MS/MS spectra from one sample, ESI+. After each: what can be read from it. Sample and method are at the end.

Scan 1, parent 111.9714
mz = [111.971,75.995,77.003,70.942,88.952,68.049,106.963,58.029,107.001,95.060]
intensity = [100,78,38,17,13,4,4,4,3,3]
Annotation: Mass differences fit HCl to 75.995. Retention time: 5.7 min.

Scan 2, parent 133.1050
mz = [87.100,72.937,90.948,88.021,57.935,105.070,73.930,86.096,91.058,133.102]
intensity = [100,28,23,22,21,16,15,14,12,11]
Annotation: The ion is C6H14NO2+. What was isolated is the M+1 isotope of that ion. Retention time: 5.9 min.

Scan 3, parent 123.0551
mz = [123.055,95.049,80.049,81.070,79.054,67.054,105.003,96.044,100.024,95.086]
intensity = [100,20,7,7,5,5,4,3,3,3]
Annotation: The ion is C6H7N2O+. Retention time: 5.9 min.

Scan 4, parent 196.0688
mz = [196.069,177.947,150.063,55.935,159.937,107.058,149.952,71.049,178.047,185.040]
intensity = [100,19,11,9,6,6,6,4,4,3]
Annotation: Tentative composition C6H11N3NaO3+. Retention time: 6.2 min.

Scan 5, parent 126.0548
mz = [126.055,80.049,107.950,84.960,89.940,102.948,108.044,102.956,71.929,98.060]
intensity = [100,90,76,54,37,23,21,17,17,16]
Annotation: The ion is C6H8NO2+. Retention time: 5.8 min.

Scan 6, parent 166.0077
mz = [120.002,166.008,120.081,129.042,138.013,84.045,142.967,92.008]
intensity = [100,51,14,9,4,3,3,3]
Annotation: Mass differences fit CH2O2 to 120.002. Retention time: 6.0 min.

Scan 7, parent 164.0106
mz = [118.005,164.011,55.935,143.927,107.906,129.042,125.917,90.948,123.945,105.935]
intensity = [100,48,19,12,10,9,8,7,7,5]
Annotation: Tentative composition C6H7KNO2+. Another ion of the same compound would help confirm this. Retention time: 6.2 min.
Fragment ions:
164.011 precursor
118.005 C5H5KN+ (loss of CH2O2)

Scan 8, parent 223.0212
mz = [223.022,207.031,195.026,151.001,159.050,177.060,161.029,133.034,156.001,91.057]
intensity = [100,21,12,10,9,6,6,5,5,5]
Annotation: Mass differences fit CO to 195.026. Retention time: 6.1 min.

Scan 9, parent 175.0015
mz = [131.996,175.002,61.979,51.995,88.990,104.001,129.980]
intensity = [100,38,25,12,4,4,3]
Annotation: [M+K]+ of C5H4N4O; best candidate, uncertain: Hypoxanthine, Oc1ncnc2nc[nH]c12. Another ion of the same compound would help confirm this. Retention time: 6.2 min.
Fragment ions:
175.002 precursor
131.996 C4H3KN3+ (loss of HNCO)
51.995 C3O+•

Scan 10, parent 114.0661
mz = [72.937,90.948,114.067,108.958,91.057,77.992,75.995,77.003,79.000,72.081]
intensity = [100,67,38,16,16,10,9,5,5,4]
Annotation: Tentative composition C4H8N3O+. The call may need more than this one scan. Some main peaks are unassigned, so the spectrum may be mixed. Retention time: 5.7 min.

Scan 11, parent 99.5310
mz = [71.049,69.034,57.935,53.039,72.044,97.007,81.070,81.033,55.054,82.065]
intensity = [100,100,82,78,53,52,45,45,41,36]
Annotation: Unknown. Retention time: 6.0 min.

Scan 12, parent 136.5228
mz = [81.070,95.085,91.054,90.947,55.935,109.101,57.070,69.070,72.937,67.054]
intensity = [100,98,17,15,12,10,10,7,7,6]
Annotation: Not annotated. Retention time: 6.1 min.

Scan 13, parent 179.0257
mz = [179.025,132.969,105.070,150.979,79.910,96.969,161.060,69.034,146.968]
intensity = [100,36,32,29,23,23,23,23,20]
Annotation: Reads as inorganic or metal-containing ion. Retention time: 6.1 min.

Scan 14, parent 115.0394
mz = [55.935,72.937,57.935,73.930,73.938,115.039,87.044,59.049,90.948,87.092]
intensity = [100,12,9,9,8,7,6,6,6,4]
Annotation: Fragments with one fitting formula: 87.044 C4H7O2+, 59.049 C3H7O+. Retention time: 5.7 min.

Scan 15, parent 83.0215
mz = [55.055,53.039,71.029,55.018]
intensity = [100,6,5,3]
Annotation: CH4N2NaO+; most likely CH4N2O as [M+Na]+. No structure assigned. Retention time: 6.2 min.

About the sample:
Organism: Homo sapiens
Method: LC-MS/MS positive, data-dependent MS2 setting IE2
Material: cord serum
Study: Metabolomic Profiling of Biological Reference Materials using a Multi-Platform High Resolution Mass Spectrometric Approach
Keywords: Metabolomics, Biofluid
MassIVE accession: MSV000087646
